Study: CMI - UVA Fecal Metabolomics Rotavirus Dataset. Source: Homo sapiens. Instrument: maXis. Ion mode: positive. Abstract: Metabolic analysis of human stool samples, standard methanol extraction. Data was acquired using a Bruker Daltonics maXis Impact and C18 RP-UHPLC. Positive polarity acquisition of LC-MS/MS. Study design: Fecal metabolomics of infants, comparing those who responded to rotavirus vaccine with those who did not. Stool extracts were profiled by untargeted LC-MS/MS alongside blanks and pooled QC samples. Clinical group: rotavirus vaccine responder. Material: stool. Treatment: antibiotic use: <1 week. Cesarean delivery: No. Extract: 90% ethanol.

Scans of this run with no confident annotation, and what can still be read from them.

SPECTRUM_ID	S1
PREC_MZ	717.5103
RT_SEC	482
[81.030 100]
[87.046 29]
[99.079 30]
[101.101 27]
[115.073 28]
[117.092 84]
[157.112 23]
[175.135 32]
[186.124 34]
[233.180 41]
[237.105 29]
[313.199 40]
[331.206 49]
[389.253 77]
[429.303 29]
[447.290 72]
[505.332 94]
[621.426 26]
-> Low-mass fragments fit 117.092 C6H13O2+.

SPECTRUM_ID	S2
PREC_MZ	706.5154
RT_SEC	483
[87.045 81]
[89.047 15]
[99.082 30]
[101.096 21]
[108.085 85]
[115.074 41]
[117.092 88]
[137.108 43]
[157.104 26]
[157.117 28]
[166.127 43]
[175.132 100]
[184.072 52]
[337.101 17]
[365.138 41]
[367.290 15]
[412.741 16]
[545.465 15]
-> Low-mass fragments fit 137.108 C8H13N2+, 117.092 C6H13O2+, 101.096 C6H13O+, 87.045 C4H7O2+.

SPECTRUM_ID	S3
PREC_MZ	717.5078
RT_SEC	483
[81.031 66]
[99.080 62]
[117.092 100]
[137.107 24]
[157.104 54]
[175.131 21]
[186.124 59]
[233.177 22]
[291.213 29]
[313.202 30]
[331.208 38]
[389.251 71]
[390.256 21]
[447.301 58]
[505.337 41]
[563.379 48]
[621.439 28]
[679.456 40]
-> Low-mass fragments fit 137.107 C8H13N2+.

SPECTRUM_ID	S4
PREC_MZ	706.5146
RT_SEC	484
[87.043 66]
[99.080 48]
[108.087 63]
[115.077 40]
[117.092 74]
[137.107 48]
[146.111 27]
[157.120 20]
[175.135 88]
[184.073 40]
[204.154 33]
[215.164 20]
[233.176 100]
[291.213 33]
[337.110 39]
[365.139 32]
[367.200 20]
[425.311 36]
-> Low-mass fragments fit 137.107 C8H13N2+, 117.092 C6H13O2+.

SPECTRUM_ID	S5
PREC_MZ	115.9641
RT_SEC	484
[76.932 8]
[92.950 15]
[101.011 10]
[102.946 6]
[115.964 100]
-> Likely inorganic or metal-containing ion. Estimated probability 0.65.

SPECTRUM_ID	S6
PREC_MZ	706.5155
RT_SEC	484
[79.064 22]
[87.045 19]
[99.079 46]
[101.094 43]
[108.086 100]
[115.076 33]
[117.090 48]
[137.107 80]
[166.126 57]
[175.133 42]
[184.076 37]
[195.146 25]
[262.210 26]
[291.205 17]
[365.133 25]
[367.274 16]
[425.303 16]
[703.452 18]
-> Low-mass fragments fit 137.107 C8H13N2+, 87.045 C4H7O2+.

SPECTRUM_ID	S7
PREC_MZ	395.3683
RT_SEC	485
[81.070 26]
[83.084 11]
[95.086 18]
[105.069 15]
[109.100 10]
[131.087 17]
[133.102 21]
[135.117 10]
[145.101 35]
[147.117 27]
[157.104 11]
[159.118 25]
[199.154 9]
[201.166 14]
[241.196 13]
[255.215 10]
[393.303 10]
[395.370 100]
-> Ion formula probably C29H47+. Likely class: Steroids and steroid derivatives. Estimated probability 0.88.
Ranked candidates: Ikshusterol, CCC(CCC(C)C1CCC2C3C(O)C=C4CC(O)CCC4(C)C3CCC12C)C(C)C as [M+H-2H2O]+: 0.19 | Stigmast-4-ene-3,6-diol, CCC(CCC(C)C1CCC2C3CC(O)C4=CC(O)CCC4(C)C3CCC12C)C(C)C as [M+H-2H2O]+: 0.04 | CCC(CCC(C)C1CCC2C3C=CC4=CC=CCC4(C)C3CCC12C)C(C)C as [M+H]+: 0.04 | other: 0.73
Assigned peaks: 81.070 C6H9+ | 95.086 C7H11+ | 105.069 C8H9+ | 109.100 C8H13+ | 131.087 C10H11+ | 133.102 C10H13+ | 135.117 C10H15+ | 145.101 C11H13+ | 147.117 C11H15+ | 159.118 C12H15+ | 241.196 C18H25+ (C11H22 lost) | 395.370 precursor

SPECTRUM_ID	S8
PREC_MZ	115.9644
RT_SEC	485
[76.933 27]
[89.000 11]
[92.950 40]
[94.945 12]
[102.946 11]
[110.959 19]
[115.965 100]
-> Likely inorganic or metal-containing ion. Estimated probability 0.80.

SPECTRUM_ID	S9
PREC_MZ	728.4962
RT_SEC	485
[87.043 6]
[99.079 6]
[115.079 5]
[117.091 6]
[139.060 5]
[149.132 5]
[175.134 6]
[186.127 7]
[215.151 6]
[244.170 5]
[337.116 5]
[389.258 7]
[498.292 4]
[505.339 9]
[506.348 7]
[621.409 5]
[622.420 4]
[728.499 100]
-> Ion formula probably C39H70NO11+. Estimated probability 0.57.
Assigned peaks: 117.091 C6H13O2+ | 139.060 C4H11O5+ | 149.132 C11H17+ | 186.127 C13H16N+ | 244.170 C16H22NO+ | 337.116 C16H19NO7+• | 389.258 C23H35NO4+• | 498.292 C22H44NO11+ | 505.339 C26H49O9+ | 506.348 C29H48NO6+ | 622.420 C31H60NO11+ (C8H10 lost) | 728.499 precursor

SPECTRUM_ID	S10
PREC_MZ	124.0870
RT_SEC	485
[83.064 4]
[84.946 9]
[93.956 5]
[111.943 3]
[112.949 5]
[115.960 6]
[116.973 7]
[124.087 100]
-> The ion is C6H10N3+. This scan alone may not settle the call.

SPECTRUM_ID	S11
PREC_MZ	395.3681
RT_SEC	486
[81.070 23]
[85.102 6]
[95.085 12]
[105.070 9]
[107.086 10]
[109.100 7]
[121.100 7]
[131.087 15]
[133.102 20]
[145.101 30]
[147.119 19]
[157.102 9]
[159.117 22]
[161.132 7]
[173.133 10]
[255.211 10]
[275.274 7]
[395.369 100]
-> Ion formula probably C29H47+. Likely class: Steroids and steroid derivatives. Estimated probability 0.88.
Ranked candidates: Ikshusterol, CCC(CCC(C)C1CCC2C3C(O)C=C4CC(O)CCC4(C)C3CCC12C)C(C)C as [M+H-2H2O]+: 0.19 | Stigmast-4-ene-3,6-diol, CCC(CCC(C)C1CCC2C3CC(O)C4=CC(O)CCC4(C)C3CCC12C)C(C)C as [M+H-2H2O]+: 0.04 | CCC(CCC(C)C1CCC2C3C=CC4=CC=CCC4(C)C3CCC12C)C(C)C as [M+H]+: 0.04 | other: 0.73
Assigned peaks: 81.070 C6H9+ | 85.102 C6H13+ | 95.085 C7H11+ | 105.070 C8H9+ | 107.086 C8H11+ | 133.102 C10H13+ | 145.101 C11H13+ | 157.102 C12H13+ | 159.117 C12H15+ | 161.132 C12H17+ | 173.133 C13H17+ | 255.211 C19H27+ (C10H20 lost) | 275.274 C20H35+ (C9H12 lost) | 395.369 precursor

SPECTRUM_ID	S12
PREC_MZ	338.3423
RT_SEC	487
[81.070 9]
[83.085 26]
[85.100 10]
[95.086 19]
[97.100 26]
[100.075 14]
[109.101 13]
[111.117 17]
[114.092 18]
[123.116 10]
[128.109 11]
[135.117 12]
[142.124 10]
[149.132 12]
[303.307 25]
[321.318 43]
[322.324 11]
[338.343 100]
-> The ion is C22H44NO+. Likely class: Fatty Acyls. Estimated probability 1.00.
Assigned peaks: 81.070 C6H9+ | 83.085 C6H11+ | 95.086 C7H11+ | 97.100 C7H13+ | 100.075 C5H10NO+ | 109.101 C8H13+ | 111.117 C8H15+ | 114.092 C6H12NO+ | 123.116 C9H15+ | 135.117 C10H15+ | 142.124 C8H16NO+ (C14H28 lost) | 149.132 C11H17+ (C11H27NO lost) | 303.307 C22H39+ (H2O + NH3 lost) | 338.343 precursor

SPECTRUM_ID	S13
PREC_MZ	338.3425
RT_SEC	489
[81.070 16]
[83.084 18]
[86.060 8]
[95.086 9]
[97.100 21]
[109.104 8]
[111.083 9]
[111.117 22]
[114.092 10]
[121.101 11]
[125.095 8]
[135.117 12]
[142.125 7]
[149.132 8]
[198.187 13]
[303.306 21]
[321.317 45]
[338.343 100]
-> A weak lead: FA 22:1 amide, C22H43NO, [M+H]+. Estimated probability 0.50.
Assigned peaks: 81.070 C6H9+ | 86.060 C4H8NO+ | 95.086 C7H11+ | 97.100 C7H13+ | 111.117 C8H15+ | 114.092 C6H12NO+ | 121.101 C9H13+ | 125.095 C8H13O+ | 135.117 C10H15+ | 149.132 C11H17+ (C11H27NO lost) | 303.306 C22H39+ (H2O + NH3 lost) | 321.317 C22H41O+ (NH3 lost) | 338.343 precursor

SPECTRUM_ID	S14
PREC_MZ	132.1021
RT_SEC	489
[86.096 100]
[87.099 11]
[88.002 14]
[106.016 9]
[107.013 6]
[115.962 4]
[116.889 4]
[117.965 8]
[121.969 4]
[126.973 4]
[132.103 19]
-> Tentatively Leucine, CC(C)CC(N)C(=O)O or a related isomer (C6H13NO2, [M+H]+). Likely class: Carboxylic acids and derivatives. Estimated probability 0.51.
Ranked candidates for C6H13NO2 [M+H]+: Leucine, CC(C)CC(N)C(=O)O: 0.51 | Isoleucine, CCC(C)C(N)C(=O)O: 0.07 | other: 0.42
Assigned peaks: 86.096 C5H12N+ (CH2O2 lost) | 132.103 precursor

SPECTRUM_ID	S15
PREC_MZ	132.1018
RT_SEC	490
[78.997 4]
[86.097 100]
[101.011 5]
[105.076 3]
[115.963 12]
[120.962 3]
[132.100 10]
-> Tentatively Leucine, CC(C)CC(N)C(=O)O or a related isomer (C6H13NO2, [M+H]+). Likely class: Carboxylic acids and derivatives. Estimated probability 0.51.
Ranked candidates for C6H13NO2 [M+H]+: Leucine, CC(C)CC(N)C(=O)O: 0.51 | Isoleucine, CCC(C)C(N)C(=O)O: 0.07 | other: 0.42
Assigned peaks: 86.097 C5H12N+ (CH2O2 lost)

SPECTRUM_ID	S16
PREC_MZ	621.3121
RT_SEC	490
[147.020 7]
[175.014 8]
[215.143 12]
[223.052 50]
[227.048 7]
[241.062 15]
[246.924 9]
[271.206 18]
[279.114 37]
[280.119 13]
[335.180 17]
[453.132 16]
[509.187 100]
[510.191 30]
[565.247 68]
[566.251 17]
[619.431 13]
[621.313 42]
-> Likely formula C33H50O7P2 ([M+H]+, ion C33H51O7P2+). This scan alone may not settle the call. Estimated probability 0.89.
Assigned peaks: 147.020 C5H8O3P+ | 215.143 C15H19O+ | 223.052 C11H12O3P+ | 241.062 C11H14O4P+ | 271.206 C19H27O+ | 335.180 C26H23+ | 509.187 C25H35O7P2+ (C8H16 lost) | 565.247 C29H43O7P2+ (C4H8 lost) | 621.313 precursor

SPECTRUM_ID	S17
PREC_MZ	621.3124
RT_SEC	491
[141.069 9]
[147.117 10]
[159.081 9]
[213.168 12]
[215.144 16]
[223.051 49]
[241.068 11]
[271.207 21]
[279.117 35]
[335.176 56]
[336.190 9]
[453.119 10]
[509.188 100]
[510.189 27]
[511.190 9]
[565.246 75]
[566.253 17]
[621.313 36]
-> Likely formula C33H50O7P2 ([M+H]+, ion C33H51O7P2+). This scan alone may not settle the call. Estimated probability 0.89.
Assigned peaks: 141.069 C11H9+ | 147.117 C11H15+ | 159.081 C11H11O+ | 215.144 C15H19O+ | 271.207 C19H27O+ | 279.117 C22H15+ | 509.188 C25H35O7P2+ (C8H16 lost) | 565.246 C29H43O7P2+ (C4H8 lost) | 621.313 precursor

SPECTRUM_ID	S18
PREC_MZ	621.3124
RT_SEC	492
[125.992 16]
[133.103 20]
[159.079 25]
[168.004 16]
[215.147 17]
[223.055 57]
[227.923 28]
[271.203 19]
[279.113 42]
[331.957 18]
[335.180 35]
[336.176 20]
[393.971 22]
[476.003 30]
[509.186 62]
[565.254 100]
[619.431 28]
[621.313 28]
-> The ion is C33H51O7P2+. This scan alone may not settle the call. Some main peaks are unassigned, so the spectrum may be mixed.

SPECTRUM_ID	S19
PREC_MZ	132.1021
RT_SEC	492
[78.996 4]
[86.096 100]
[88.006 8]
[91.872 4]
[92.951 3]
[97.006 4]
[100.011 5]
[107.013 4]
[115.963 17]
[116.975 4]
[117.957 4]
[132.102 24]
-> Tentatively Leucine, CC(C)CC(N)C(=O)O or a related isomer (C6H13NO2, [M+H]+). Likely class: Carboxylic acids and derivatives. Estimated probability 0.51.
Ranked candidates for C6H13NO2 [M+H]+: Leucine, CC(C)CC(N)C(=O)O: 0.51 | Isoleucine, CCC(C)C(N)C(=O)O: 0.07 | other: 0.42
Assigned peaks: 86.096 C5H12N+ (CH2O2 lost) | 132.102 precursor

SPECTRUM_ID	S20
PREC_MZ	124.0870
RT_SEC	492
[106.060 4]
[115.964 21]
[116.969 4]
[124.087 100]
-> Likely formula C6H9N3 ([M+H]+, ion C6H10N3+).

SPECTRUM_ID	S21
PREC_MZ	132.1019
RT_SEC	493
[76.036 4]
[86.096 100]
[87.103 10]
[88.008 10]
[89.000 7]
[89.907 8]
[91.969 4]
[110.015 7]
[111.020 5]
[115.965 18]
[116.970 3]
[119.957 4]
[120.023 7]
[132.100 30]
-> Tentatively Leucine, CC(C)CC(N)C(=O)O or a related isomer (C6H13NO2, [M+H]+). Likely class: Carboxylic acids and derivatives. Estimated probability 0.50.
Ranked candidates for C6H13NO2 [M+H]+: Leucine, CC(C)CC(N)C(=O)O: 0.50 | Isoleucine, CCC(C)C(N)C(=O)O: 0.07 | other: 0.43
Assigned peaks: 86.096 C5H12N+ (CH2O2 lost)

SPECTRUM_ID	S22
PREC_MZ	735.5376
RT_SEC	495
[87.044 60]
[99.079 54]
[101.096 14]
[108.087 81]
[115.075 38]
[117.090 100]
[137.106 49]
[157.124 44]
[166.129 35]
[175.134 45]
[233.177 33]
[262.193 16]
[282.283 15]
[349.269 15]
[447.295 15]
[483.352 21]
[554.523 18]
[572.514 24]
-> Low-mass fragments fit 87.044 C4H7O2+.

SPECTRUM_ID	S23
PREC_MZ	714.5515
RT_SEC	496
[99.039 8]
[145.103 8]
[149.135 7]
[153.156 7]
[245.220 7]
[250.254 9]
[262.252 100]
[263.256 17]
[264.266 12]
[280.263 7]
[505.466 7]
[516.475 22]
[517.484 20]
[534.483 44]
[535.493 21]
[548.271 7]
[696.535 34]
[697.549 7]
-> Likely formula C40H75NO9 ([M+H]+, ion C40H76NO9+). Likely class: Sphingolipids. Estimated probability 0.97.
Assigned peaks: 250.254 C17H32N+ | 262.252 C18H32N+ | 280.263 C18H34NO+ | 517.484 C31H65O5+ (C9H11NO4 lost) | 534.483 C38H62O+•

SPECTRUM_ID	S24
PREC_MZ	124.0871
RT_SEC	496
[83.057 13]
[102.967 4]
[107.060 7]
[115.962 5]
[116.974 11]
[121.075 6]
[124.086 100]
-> The ion is C6H10N3+. This scan alone may not settle the call.

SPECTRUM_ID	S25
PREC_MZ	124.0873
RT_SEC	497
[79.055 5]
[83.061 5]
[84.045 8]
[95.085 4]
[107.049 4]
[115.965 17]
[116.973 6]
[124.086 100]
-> The ion is C6H10N3+. This scan alone may not settle the call.
